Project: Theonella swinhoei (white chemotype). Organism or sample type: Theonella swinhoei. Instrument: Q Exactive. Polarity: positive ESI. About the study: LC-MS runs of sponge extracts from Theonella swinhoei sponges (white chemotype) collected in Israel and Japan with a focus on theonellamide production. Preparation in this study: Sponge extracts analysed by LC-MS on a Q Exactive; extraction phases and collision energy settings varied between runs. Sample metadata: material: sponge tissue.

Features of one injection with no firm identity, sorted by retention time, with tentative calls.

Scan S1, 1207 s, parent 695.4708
{223.169, 100}  {123.081, 78} [C8H11O+]
{183.138, 74} [C11H19O2+]  {263.200, 73}
{107.086, 69} [C8H11+]  {159.117, 58} [C12H15+]
{97.065, 57} [C6H9O+]  {191.143, 51} [C13H19O+]
{99.081, 50} [C6H11O+]  {149.132, 49} [C11H17+]
{145.101, 49} [C11H13+]  {155.107, 48} [C9H15O2+]
{121.101, 46} [C9H13+]  {135.117, 45} [C10H15+]
{147.117, 45} [C11H15+]  {161.132, 42} [C12H17+]
{133.101, 42} [C10H13+]  {125.096, 41} [C8H13O+]
{119.086, 38} [C9H11+]  {267.232, 35} [C17H31O2+]
{109.101, 33} [C8H13+]  {245.189, 29}
-> Tentative composition C39H67O10+. Another ion of the same compound would help confirm this. (p = 0.51)

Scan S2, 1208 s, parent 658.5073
{89.060, 100} [C4H9O2+]  {133.086, 70} [C6H13O3+]
{71.086, 32} [C5H11+]  {57.071, 25} [C4H9+]
{85.102, 25} [C6H13+]  {177.112, 21} [C8H17O4+]
{87.045, 8} [C4H7O2+]  {134.089, 8}
{117.091, 8} [C6H13O2+]  {99.117, 6} [C7H15+]
{73.065, 6} [C4H9O+]  {90.064, 4}
{221.139, 4} [C10H21O5+]  {113.133, 4}
{183.210, 4}  {111.117, 3}
{92.112, 2}  {127.148, 2}
{97.102, 2}  {175.097, 2}
{131.070, 1}  {72.090, 1}
-> [M+NH4]+ of C33H68O11; a weak lead is C13-Alcohol-10-ethoxylate, CCCCCCCCCCCCCOCCOCCOCCOCCOCCOCCOCCOCCOCCOCCO or something close to it. (p = 0.52).
Possible structures for C33H68O11 [M+NH4]+ (probability): C13-Alcohol-10-ethoxylate, CCCCCCCCCCCCCOCCOCCOCCOCCOCCOCCOCCOCCOCCOCCO 38%; CC(C)CCCCCCCCCCOCCOCCOCCOCCOCCOCCOCCOCCOCCOCCO 4%; not listed 58%

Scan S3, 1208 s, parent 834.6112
{89.060, 100} [C4H9O2+]  {133.086, 49} [C6H13O3+]
{71.086, 36} [C5H11+]  {85.102, 13} [C6H13+]
{92.106, 12}  {177.112, 12} [C8H17O4+]
{87.045, 10} [C4H7O2+]  {117.091, 9} [C6H13O2+]
{206.126, 7}  {388.161, 7} [C17H26NO9+]
{119.868, 6}  {390.112, 6}
{346.031, 6}  {73.065, 5} [C4H9O+]
{71.929, 5}
-> Likely formula C41H84O15 ([M+NH4]+, ion C41H88NO15+). Likely class: Organooxygen compounds. (p = 0.79).
Possible structures for C41H84O15 [M+NH4]+ (probability): CCCCCCCCCCCCCOCCOCCOCCOCCOCCOCCOCCOCCOCCOCCOCCOCCOCCOCCO 28%; CC(C)CCCCCCCCCCOCCOCCOCCOCCOCCOCCOCCOCCOCCOCCOCCOCCOCCOCCO 6%; not listed 66%

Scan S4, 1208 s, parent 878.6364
{89.060, 100} [C4H9O2+]  {133.086, 30} [C6H13O3+]
{71.086, 27} [C5H11+]  {85.102, 8} [C6H13+]
{194.221, 7}  {869.133, 7}
{831.314, 7}  {87.044, 7} [C4H7O2+]
{120.843, 6}  {191.979, 6} [C4H2NO8+]
-> [M+NH4]+ of C43H88O16; a weak lead is CCCCCCCCCCCCCOCCOCCOCCOCCOCCOCCOCCOCCOCCOCCOCCOCCOCCOCCOCCO or something close to it. (p = 0.50).
Possible structures for C43H88O16 [M+NH4]+ (probability): CCCCCCCCCCCCCOCCOCCOCCOCCOCCOCCOCCOCCOCCOCCOCCOCCOCCOCCOCCO 27%; CC(C)CCCCCCCCCCOCCOCCOCCOCCOCCOCCOCCOCCOCCOCCOCCOCCOCCOCCOCCO 7%; not listed 66%

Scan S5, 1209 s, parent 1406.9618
{223.169, 100}  {263.200, 56}
{123.081, 47} [C8H11O+]  {107.086, 34} [C8H11+]
{97.065, 32} [C6H9O+]  {183.138, 32} [C11H19O2+]
{155.106, 31} [C9H15O2+]  {159.117, 26} [C12H15+]
{145.101, 26} [C11H13+]  {125.096, 25} [C8H13O+]
{147.117, 24} [C11H15+]  {161.132, 22} [C12H17+]
{135.117, 22} [C10H15+]  {191.143, 21}
{173.132, 21} [C13H17+]  {149.132, 20} [C11H17+]
{109.101, 20} [C8H13+]  {133.101, 20} [C10H13+]
{121.101, 19} [C9H13+]  {245.189, 19}
{187.148, 19}  {267.232, 18} [C17H31O2+]
-> Tentative composition C78H136NO20+. (p = 0.83)

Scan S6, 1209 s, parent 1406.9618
{223.169, 100}  {263.200, 56}
{123.081, 50} [C8H11O+]  {107.086, 35} [C8H11+]
{155.107, 33} [C9H15O2+]  {97.065, 30} [C6H9O+]
{183.138, 30} [C11H19O2+]  {145.101, 29} [C11H13+]
{159.117, 28} [C12H15+]  {125.096, 26} [C8H13O+]
{147.117, 24} [C11H15+]  {135.117, 24} [C10H15+]
{149.132, 24} [C11H17+]  {109.101, 22} [C8H13+]
{161.132, 21} [C12H17+]  {121.101, 21} [C9H13+]
{133.101, 21} [C10H13+]  {191.143, 20}
{267.232, 19} [C17H31O2+]  {119.086, 19} [C9H11+]
{173.132, 18} [C13H17+]  {245.190, 18}
-> Tentative composition C78H136NO20+. (p = 0.51)

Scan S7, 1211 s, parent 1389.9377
{223.169, 100}  {123.081, 77} [C8H11O+]
{263.201, 64} [C17H27O2+]  {107.086, 54} [C8H11+]
{97.065, 48} [C6H9O+]  {145.101, 45} [C11H13+]
{155.107, 41} [C9H15O2+]  {159.117, 38} [C12H15+]
{135.117, 36} [C10H15+]  {183.138, 36} [C11H19O2+]
{224.172, 36}  {149.132, 33} [C11H17+]
{125.096, 33} [C8H13O+]  {147.117, 31} [C11H15+]
{109.101, 30} [C8H13+]  {121.101, 29} [C9H13+]
{191.143, 28} [C13H19O+]  {105.070, 28} [C8H9+]
{133.101, 27} [C10H13+]  {264.204, 27}
{119.086, 24} [C9H11+]  {129.091, 24} [C7H13O2+]
-> Tentative composition C78H133O20+. (p = 0.81)

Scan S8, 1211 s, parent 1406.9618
{223.169, 100}  {263.200, 62}
{123.080, 52} [C8H11O+]  {107.086, 37} [C8H11+]
{97.065, 36} [C6H9O+]  {183.138, 33}
{155.106, 31} [C9H15O2+]  {147.117, 29} [C11H15+]
{145.101, 28} [C11H13+]  {159.117, 28} [C12H15+]
{133.101, 25} [C10H13+]  {125.096, 24} [C8H13O+]
{149.132, 24} [C11H17+]  {135.117, 24} [C10H15+]
{224.172, 23}  {109.101, 23} [C8H13+]
{105.070, 22} [C8H9+]  {191.143, 22}
{161.132, 21} [C12H17+]  {121.101, 21} [C9H13+]
{173.132, 21} [C13H17+]  {119.086, 20} [C9H11+]
-> Tentative composition C78H136NO20+. (p = 0.51)
